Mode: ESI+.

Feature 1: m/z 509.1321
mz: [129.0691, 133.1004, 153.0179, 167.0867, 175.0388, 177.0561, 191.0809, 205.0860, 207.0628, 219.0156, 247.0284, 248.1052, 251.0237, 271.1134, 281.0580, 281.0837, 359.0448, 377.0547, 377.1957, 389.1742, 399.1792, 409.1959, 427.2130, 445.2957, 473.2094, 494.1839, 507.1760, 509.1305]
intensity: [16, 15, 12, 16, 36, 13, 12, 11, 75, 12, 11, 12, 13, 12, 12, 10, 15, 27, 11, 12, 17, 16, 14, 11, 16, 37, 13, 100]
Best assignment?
Fragments with one fitting formula: 133.1004 C10H13+, 129.0691 C10H9+. tR 182 s.

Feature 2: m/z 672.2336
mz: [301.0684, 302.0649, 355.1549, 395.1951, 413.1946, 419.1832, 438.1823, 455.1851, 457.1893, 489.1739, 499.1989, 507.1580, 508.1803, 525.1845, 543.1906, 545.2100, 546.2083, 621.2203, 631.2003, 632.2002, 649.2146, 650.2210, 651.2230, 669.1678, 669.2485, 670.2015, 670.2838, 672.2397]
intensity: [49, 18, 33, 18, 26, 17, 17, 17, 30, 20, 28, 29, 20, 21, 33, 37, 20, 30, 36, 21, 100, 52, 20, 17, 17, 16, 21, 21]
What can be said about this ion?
Best ion formula, uncertain: C26H42NO19+. tR 221 s.

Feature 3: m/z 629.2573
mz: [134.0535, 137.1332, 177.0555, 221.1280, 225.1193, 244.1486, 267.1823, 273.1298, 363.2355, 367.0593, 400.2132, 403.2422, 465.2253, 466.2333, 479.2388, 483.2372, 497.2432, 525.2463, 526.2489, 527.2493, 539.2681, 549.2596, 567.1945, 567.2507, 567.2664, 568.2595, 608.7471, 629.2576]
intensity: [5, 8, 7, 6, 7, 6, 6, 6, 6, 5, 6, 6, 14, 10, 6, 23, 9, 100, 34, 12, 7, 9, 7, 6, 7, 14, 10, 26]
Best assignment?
Best ion formula, uncertain: C31H42NaO12+. tR 225 s.
Annotated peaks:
  273.1298 = C11H22NaO6+
  363.2355 = C18H35O7+
  403.2422 = C22H36NaO5+
  568.2595 = C30H41NaO9+•
  629.2576 = C31H42NaO12+ (precursor)

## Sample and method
Source: Citrus sinensis
MS platform: maXis 4G
Preparation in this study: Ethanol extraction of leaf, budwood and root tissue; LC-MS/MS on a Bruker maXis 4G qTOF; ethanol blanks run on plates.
Extract: ethanol
Study: UCR citrus survivor study orchard samples 2016 2017
Keywords: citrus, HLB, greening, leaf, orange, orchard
